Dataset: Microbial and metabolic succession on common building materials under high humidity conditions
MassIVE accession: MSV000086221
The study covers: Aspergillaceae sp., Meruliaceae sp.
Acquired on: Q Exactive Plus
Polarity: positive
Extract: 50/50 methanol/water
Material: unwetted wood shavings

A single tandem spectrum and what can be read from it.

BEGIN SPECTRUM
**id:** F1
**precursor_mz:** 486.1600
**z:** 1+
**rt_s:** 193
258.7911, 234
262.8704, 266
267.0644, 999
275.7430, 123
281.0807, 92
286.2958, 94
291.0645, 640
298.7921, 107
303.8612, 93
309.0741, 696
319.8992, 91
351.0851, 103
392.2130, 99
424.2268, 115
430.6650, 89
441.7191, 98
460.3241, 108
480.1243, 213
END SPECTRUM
Best ion formula, uncertain: C21H28NO12+.
